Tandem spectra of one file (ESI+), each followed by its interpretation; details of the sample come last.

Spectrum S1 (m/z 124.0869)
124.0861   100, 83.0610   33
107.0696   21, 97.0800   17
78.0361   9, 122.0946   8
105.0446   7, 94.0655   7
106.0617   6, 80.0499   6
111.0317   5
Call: Best ion formula, uncertain: C6H10N3+. Retention time: 418 s.

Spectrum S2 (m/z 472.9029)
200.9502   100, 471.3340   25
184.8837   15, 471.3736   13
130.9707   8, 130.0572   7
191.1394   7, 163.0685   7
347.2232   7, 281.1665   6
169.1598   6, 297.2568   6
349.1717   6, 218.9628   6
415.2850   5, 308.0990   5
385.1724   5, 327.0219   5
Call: Reads as inorganic or metal-containing ion. A better scan would help confirm this. Retention time: 418 s.

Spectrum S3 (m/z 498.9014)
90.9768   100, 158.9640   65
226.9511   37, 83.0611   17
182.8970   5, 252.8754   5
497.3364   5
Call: Likely salt cluster ion: C7H3O10F6Na6+. Retention time: 420 s.

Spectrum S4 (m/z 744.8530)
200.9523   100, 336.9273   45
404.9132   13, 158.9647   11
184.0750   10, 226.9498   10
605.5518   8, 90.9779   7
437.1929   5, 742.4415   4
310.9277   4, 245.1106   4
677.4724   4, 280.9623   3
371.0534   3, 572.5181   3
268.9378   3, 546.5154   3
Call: Likely salt cluster ion: C8H13O22PNa11+. Retention time: 421 s.

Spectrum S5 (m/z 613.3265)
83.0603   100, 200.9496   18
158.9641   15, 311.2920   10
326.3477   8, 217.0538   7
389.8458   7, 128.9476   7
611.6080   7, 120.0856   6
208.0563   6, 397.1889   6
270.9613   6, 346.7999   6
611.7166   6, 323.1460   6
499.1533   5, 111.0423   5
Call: Best ion formula, uncertain: C34H37N12+. Retention time: 413 s.
Assigned peaks: 397.1889: C22H21N8+; 323.1460: C14H15N10+; 83.0603: C4H7N2+
Chance of each structure for C34H36N12 [M+H]+: 0.12 Cc1cc2c(cc1C)N(n1ccnc1C)C(=C1N(n3ccnc3C)c3cc(C)c(C)cc3N1n1ccnc1C)N2n1ccnc1C; 0.88 not listed

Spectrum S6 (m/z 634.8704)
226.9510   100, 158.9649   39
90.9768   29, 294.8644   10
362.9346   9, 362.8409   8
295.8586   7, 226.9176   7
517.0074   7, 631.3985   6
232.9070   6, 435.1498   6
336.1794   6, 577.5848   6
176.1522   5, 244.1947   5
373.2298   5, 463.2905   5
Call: Reads as inorganic or metal-containing ion. A better scan would help confirm this. Retention time: 417 s.

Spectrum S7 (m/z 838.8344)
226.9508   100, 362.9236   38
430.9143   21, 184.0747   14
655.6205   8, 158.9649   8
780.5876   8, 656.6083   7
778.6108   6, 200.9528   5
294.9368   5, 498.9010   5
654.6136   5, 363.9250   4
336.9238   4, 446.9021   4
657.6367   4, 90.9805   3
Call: Likely salt cluster ion: C9H8O17F12P2Na7+. Retention time: 419 s.

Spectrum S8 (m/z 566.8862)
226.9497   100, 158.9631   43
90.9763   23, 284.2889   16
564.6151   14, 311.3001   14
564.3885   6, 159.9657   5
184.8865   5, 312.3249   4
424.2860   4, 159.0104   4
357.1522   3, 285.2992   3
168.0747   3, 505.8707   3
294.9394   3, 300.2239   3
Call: Reads as inorganic or metal-containing ion. Retention time: 418 s.

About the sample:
MS platform: maXis
This injection: run type: medium control; strain: Propionibacterium acnes HL030PA1; method: polar C18 reverse phase, positive ESI, maXis Q-ToF; time: 72 h anaerobic incubation; medium: fecal culture medium with bile salts; extract: methanol
Dataset: Human-associated bacteria cultured with bile acids
Keywords: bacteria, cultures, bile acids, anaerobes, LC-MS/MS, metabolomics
